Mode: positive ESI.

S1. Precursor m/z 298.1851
(87.0452, 50%) (C4H7O2+),
(166.1587, 4%),
(219.1197, 3%),
(281.0544, 9%),
(281.1590, 74%) (C12H25O7+ loss of NH3),
(282.0499, 100%)
ID: Likely formula C12H24O7 ([M+NH4]+, ion C12H28NO7+). RT = 12.1 min.
Candidates for C12H24O7 [M+NH4]+, with the chance of each: CC(=O)OCCOCCOCCOCCOCCO (in silico) 14%; O=CCOCCOCCOCCOCCOCCO 10%; none of these 76%

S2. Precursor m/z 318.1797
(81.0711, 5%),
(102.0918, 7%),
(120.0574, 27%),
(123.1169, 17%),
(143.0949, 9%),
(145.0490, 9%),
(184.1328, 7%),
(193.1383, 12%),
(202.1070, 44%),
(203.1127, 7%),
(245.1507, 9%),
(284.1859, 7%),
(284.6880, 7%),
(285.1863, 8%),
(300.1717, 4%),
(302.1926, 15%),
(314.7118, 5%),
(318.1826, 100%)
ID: Composition C17H24N3O3+; not identified further. A better scan would help confirm this. RT = 12.2 min

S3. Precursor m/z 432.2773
(89.0605, 14%) (C4H9O2+ (piece *CCOCCO)),
(133.0856, 32%) (C6H13O3+ (piece *CCOCCOCCO)),
(177.1120, 21%) (C8H17O4+ (piece *CCOCCOCCOCCO)),
(221.1366, 6%) (C10H21O5+ (piece *CCOCCOCCOCCOCCO)),
(265.1642, 4%),
(327.2001, 4%) (C14H31O8+ (piece *OCCOCCOCCOCCOCCOCCOCCO)),
(371.2278, 7%) (C16H35O9+ (piece *OCCOCCOCCOCCOCCOCCOCCOCCO)),
(415.2535, 100%) (C18H39O10+ loss of NH3),
(432.2789, 10%) (C18H42NO10+ (precursor))
ID: [M+NH4]+ of C18H38O10, probably Nonaethylene glycol, OCCOCCOCCOCCOCCOCCOCCOCCOCCO. RT = 12.2 min.
Candidates for C18H38O10 [M+NH4]+, with the chance of each: Nonaethylene glycol, OCCOCCOCCOCCOCCOCCOCCOCCOCCO 86%; none of these 14%

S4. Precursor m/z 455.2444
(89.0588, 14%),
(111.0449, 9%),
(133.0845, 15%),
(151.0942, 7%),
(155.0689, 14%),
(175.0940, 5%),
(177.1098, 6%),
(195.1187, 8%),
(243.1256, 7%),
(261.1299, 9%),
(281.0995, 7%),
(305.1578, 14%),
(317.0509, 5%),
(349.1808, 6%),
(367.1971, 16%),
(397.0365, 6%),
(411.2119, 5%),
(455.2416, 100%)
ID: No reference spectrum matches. No confident formula. Low-mass fragments fit 89.0588 C4H9O2+. RT = 12.2 min

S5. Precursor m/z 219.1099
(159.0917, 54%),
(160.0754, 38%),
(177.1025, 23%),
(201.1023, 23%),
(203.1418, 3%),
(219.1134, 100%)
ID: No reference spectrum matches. Candidate ion formulas, none certain: C10H16N2NaO2+, score 0.12. RT = 12.2 min

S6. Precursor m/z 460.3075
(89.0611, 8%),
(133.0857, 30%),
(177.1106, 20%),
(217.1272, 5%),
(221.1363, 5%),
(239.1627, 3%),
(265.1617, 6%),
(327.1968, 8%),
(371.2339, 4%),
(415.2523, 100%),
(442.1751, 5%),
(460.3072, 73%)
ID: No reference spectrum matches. No confident formula. Mass differences fit C2H7N to 415.2523. Low-mass fragments fit 89.0611 C4H9O2+. RT = 12.2 min

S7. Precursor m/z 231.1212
(83.0874, 4%) (C6H11+),
(111.0828, 5%),
(121.0631, 2%),
(139.0733, 9%),
(140.9934, 2%),
(142.9985, 5%),
(143.9553, 4%),
(155.1153, 4%),
(157.0850, 23%) (C8H13O3+ loss of C3H6O2),
(167.0713, 8%) (C9H11O3+ loss of C2H8O2),
(173.0132, 6%),
(183.1124, 60%),
(185.1127, 4%),
(213.0386, 5%),
(213.1116, 43%) (C11H17O4+ loss of H2O),
(231.1217, 100%) (C11H19O5+ (precursor))
ID: Tentative composition C11H19O5+. This ion alone may not settle the call. RT = 12.3 min

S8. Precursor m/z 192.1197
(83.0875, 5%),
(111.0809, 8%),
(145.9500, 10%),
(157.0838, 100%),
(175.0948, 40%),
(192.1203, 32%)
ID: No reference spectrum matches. No confident formula. Mass differences fit NH3 to 175.0948, H2O + NH3 to 157.0838. Low-mass fragments fit 83.0875 C6H11+. RT = 12.4 min

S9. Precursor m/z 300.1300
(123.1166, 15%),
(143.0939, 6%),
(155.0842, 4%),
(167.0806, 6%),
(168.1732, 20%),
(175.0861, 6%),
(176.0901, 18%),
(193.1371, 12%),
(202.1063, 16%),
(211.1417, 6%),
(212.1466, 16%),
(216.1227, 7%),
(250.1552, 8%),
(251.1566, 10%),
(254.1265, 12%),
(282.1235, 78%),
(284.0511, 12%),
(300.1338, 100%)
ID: Tentative composition C16H18N3O3+. A better scan would help confirm this. RT = 12.5 min

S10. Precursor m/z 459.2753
(89.0597, 57%) (C4H9O2+ (piece *CCOCCO)),
(133.0853, 100%) (C6H13O3+ (piece *CCOCCOCCO)),
(177.1138, 62%) (C8H17O4+ (piece *CCOCCOCCOCCO)),
(184.1350, 16%),
(193.1410, 16%),
(202.1018, 11%),
(202.1126, 18%),
(203.1136, 17%),
(216.1263, 73%),
(221.1521, 19%) (C14H21O2+),
(227.1290, 15%) (C12H19O4+),
(245.1543, 13%) (C16H21O2+),
(265.1608, 22%),
(284.1844, 17%),
(285.1835, 23%),
(302.1996, 13%),
(334.7261, 14%),
(415.2426, 13%)
ID: [M+H]+ of C20H42O11, probably decaethylene glycol, OCCOCCOCCOCCOCCOCCOCCOCCOCCOCCO. A better scan would help confirm this. RT = 12.5 min.
Candidates for C20H42O11 [M+H]+, with the chance of each: decaethylene glycol, OCCOCCOCCOCCOCCOCCOCCOCCOCCOCCO 74%; none of these 26%

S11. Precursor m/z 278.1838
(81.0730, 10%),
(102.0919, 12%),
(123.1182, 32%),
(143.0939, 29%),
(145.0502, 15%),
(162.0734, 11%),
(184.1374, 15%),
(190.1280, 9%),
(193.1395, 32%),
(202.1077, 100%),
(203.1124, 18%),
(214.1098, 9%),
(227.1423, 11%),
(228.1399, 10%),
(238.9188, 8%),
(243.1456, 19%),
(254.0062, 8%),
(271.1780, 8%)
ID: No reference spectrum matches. No confident formula. Mass differences fit H2O + NH3 to 243.1456. Low-mass fragments fit 123.1182 C9H15+. RT = 12.5 min

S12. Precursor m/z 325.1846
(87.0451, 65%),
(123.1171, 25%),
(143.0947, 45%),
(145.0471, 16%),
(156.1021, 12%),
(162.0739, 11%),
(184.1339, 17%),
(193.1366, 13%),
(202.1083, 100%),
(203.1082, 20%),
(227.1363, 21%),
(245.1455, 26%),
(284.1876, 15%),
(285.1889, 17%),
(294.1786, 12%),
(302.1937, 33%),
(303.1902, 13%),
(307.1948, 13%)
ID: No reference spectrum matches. No confident formula. Low-mass fragments fit 87.0451 C4H7O2+. RT = 12.6 min

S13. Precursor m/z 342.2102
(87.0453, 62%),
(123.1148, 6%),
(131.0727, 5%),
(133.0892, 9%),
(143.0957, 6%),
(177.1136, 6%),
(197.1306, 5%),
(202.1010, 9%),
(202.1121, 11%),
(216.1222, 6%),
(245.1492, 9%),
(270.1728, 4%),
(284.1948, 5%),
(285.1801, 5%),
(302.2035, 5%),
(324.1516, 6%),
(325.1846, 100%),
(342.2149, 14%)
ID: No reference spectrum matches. No confident formula. Mass differences fit NH3 to 325.1846. Low-mass fragments fit 87.0453 C4H7O2+. RT = 12.6 min

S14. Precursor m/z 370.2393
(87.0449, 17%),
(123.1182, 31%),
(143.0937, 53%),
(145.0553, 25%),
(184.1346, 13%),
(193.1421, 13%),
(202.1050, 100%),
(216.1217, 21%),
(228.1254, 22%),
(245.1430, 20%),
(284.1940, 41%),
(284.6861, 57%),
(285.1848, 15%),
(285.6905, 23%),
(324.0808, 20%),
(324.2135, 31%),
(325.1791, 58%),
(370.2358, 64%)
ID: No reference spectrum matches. No confident formula. Low-mass fragments fit 123.1182 C9H15+, 87.0449 C4H7O2+. RT = 12.6 min

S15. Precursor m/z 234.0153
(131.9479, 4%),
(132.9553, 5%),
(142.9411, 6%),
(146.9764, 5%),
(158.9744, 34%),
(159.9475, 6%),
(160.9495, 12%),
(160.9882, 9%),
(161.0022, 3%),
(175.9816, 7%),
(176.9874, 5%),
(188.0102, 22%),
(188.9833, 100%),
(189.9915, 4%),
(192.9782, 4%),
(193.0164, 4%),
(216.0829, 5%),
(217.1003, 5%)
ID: Likely inorganic or metal-containing ion. RT = 12.6 min

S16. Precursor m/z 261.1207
(120.0816, 10%) (C8H10N+),
(187.1254, 9%),
(202.1107, 4%),
(215.1187, 71%) (C13H15N2O+ loss of CH2O2),
(243.1129, 14%) (C14H15N2O2+ loss of H2O),
(261.1228, 100%) (C14H17N2O3+ (precursor))
ID: Likely formula C14H16N2O3 ([M+H]+, ion C14H17N2O3+). RT = 12.6 min.
Candidates for C14H16N2O3 [M+H]+, with the chance of each: O=C(NC(Cc1ccccc1)C(=O)O)C1=NCCC1 (in silico) 7%; C#CCNCC(=O)NC(Cc1ccccc1)C(=O)O 7%; none of these 86%

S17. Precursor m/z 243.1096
(68.0506, 6%) (C4H6N+),
(120.0813, 24%) (C8H10N+),
(130.0875, 10%),
(143.0944, 4%),
(144.1057, 3%),
(155.1467, 4%),
(170.0990, 5%),
(183.0526, 5%),
(185.1487, 4%),
(187.1245, 22%) (C12H15N2+ loss of C2O2),
(197.0190, 3%),
(197.0272, 6%),
(201.9989, 3%),
(202.1092, 9%),
(207.0968, 6%),
(215.1169, 100%) (C13H15N2O+ loss of CO),
(225.0885, 5%),
(243.1096, 17%)
ID: Tentative composition C14H15N2O2+. RT = 12.6 min

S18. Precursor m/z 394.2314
(86.0967, 6%) (C5H12N+),
(114.0918, 10%) (C6H12NO+),
(142.0860, 40%) (C7H12NO2+),
(143.0969, 6%),
(193.1366, 4%),
(202.1099, 12%),
(203.1108, 4%),
(233.1613, 9%),
(247.1659, 17%) (C11H23N2O4+),
(261.1586, 100%) (C15H21N2O2+),
(284.1891, 6%),
(284.6880, 4%),
(295.0969, 3%),
(302.1952, 4%) (C15H28NO5+ loss of C5H4N2),
(307.0776, 7%),
(324.2119, 3%),
(353.0777, 5%),
(376.1947, 6%)
ID: Likely formula C20H31N3O5 ([M+H]+, ion C20H32N3O5+). RT = 12.7 min

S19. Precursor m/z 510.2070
(226.0069, 6%),
(264.0459, 3%),
(334.1165, 4%),
(335.1315, 3%),
(418.1276, 61%),
(431.1401, 6%),
(446.2108, 3%),
(474.1905, 100%) (C28H28NO6+ loss of 2 H2O),
(492.2014, 19%) (C28H30NO7+ loss of H2O)
ID: Tentative composition C28H32NO8+. RT = 12.7 min

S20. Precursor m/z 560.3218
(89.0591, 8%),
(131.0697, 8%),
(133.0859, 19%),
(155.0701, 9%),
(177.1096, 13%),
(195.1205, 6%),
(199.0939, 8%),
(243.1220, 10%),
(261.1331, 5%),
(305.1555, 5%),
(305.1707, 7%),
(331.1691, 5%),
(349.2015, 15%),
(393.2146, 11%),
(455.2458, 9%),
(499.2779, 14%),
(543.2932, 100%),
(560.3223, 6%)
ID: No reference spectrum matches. Candidate ion formulas, none certain: C26H46N3O10+, score 0.12. Mass differences fit NH3 to 543.2932. Low-mass fragments fit 89.0591 C4H9O2+. RT = 12.7 min

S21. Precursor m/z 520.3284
(89.0607, 22%) (C4H9O2+),
(131.0701, 3%),
(133.0856, 53%) (C6H13O3+),
(177.1116, 34%) (C8H17O4+),
(221.1347, 8%) (C17H17+),
(265.1568, 3%),
(265.1704, 4%),
(309.1886, 3%),
(310.0693, 5%),
(371.2302, 5%) (C16H35O9+),
(415.2491, 5%),
(459.2849, 7%) (C20H43O11+ loss of C2H7NO),
(474.1900, 5%),
(503.3035, 100%) (C22H47O12+ loss of NH3),
(520.3279, 14%) (C22H50NO12+ (precursor))
ID: Tentative composition C22H50NO12+. This ion alone may not settle the call. RT = 12.8 min

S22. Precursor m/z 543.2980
(87.0469, 31%),
(89.0609, 84%) (C4H9O2+),
(99.0454, 30%) (C5H7O2+),
(111.0431, 20%) (C6H7O2+),
(133.0844, 100%) (C6H13O3+),
(155.0703, 71%) (C8H11O3+),
(173.0775, 27%),
(177.1109, 64%) (C8H17O4+),
(195.1235, 32%) (C8H19O5+),
(217.1039, 23%) (C17H13+),
(243.1262, 41%),
(261.1429, 19%),
(287.1489, 36%) (C14H23O6+),
(305.1515, 24%),
(393.2073, 23%),
(455.2441, 50%) (C20H39O11+ loss of C4H8O2),
(499.2561, 17%),
(499.2943, 20%)
ID: Likely formula C24H46O13 ([M+H]+, ion C24H47O13+). RT = 12.8 min

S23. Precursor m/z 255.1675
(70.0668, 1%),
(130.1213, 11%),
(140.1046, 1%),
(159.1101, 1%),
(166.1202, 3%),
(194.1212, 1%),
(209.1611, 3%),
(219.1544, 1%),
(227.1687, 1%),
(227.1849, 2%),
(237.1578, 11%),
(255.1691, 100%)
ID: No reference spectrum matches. Candidate ion formulas, none certain: C13H23N2O3+, score 0.71. The first would be C13H22N2O3 as [M+H]+. Under C13H23N2O3+: fragment formulas: 237.1578 C13H21N2O2+, 130.1213 C7H16NO+, 70.0668 C4H8N+. Mass differences fit H2O to 237.1578, CH2O2 to 209.1611. RT = 12.9 min

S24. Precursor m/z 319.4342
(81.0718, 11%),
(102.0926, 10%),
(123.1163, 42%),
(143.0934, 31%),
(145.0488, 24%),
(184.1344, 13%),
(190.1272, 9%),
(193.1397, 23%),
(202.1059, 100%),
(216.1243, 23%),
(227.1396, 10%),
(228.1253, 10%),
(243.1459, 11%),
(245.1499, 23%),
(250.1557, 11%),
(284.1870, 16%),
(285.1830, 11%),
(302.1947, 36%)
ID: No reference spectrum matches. No confident formula. Low-mass fragments fit 81.0718 C6H9+. RT = 12.9 min

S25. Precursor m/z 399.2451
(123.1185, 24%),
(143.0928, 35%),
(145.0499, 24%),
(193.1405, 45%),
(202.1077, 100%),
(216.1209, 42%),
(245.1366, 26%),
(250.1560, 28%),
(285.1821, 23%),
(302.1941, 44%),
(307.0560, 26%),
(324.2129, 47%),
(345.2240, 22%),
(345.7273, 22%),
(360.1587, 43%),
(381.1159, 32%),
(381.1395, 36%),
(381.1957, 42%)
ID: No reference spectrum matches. No confident formula. Mass differences fit C2H5NO2 to 324.2129. Low-mass fragments fit 123.1185 C9H15+. RT = 12.9 min

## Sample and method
Organism: Aspergillus sydowii
MS platform: TripleTOF 5600
Study design: Aspergillus sydowii was grown at optimal (1 M) and saturated (5.13 M) NaCl to study the metabolome under hypersaline stress. Culture supernatants were compared with their matching salt media controls without the fungus.
Method: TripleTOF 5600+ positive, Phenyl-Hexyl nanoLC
Material: culture supernatant
Time: 4 days
Strain: EXF-12860
Treatment: 1 M NaCl (optimal)
Study: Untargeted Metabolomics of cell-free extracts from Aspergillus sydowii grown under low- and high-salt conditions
